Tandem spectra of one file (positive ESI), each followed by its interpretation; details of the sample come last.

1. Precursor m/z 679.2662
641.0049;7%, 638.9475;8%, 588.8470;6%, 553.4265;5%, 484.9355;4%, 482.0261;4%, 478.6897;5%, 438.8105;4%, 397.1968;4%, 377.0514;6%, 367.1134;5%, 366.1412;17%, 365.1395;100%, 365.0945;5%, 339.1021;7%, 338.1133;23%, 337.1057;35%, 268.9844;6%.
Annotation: Unassigned. Retention 27 s.

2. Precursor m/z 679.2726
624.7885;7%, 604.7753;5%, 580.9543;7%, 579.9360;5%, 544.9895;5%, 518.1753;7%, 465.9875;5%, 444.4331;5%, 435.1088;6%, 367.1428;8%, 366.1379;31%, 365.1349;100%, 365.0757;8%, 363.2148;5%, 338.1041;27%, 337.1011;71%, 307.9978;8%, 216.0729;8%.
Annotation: Ranked ion formulas (unconfirmed): C37H43O12+, score 0.17. Retention 85 s.

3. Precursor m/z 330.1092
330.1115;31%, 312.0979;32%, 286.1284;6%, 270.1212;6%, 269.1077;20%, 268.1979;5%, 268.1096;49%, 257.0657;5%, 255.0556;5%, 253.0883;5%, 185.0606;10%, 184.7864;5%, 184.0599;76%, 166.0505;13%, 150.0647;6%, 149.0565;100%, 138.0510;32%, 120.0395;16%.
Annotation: Neutral losses: H2O to 312.0979. Ranked ion formulas (unconfirmed): C11H21N3NaO5S+, score 0.11. Retention 125 s.

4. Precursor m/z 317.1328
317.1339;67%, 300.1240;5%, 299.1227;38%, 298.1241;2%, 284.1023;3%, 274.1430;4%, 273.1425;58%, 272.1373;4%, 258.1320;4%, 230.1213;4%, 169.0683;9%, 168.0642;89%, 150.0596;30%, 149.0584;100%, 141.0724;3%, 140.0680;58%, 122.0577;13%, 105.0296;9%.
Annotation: Neutral losses: H2O to 299.1227, CO2 to 273.1425. Retention 143 s.

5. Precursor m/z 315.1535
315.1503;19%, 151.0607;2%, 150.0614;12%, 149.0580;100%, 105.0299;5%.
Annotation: Ranked ion formulas (unconfirmed): C14H23N2O6+, score 0.12. Retention 190 s.

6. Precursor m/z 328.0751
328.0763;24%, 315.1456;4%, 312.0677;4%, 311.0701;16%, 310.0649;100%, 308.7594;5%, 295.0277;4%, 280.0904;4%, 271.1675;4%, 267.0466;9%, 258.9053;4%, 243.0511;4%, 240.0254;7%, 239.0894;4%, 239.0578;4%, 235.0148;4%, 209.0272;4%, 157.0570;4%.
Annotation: Neutral losses: H2O to 310.0649. Ranked ion formulas (unconfirmed): C10H15N3NaO8+, score 0.60. Top candidate: [M+Na]+ of C10H15N3O8. Under C10H15N3NaO8+: peaks explained: 310.0649 C10H13N3NaO7+, 157.0570 C4H10N2NaO3+. Retention 212 s.

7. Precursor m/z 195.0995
195.1025;78% = precursor, 188.9650;7%, 188.9155;5%, 179.1398;9%, 168.0708;12%, 167.0692;100% = C9H11O3+, 163.0024;9%, 156.9496;6%, 141.9766;7%, 135.0419;16% = C8H7O2+, 105.0291;8%, 95.0398;7%.
Annotation: C11H15O3+; most likely C11H14O3 as [M+H]+. No structure assigned. This scan alone may not settle the call. Confidence 0.92. Retention 243 s.
Possible structures for C11H14O3 [M+H]+ (probability): Butyl paraben, CCCCOC(=O)c1ccc(O)cc1, p=0.46 | none of these, p=0.54

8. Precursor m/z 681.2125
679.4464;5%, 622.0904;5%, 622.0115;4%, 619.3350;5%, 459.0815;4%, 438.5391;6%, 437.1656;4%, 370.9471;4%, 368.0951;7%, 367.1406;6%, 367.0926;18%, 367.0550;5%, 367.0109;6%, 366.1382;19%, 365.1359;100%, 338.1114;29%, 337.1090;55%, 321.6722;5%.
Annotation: Ranked ion formulas (unconfirmed): C30H37N2O16+, score 0.09. Retention 248 s.

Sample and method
Source: Homo sapiens
Acquired on: maXis
Run type: standard
Data set: DrugMetabolism
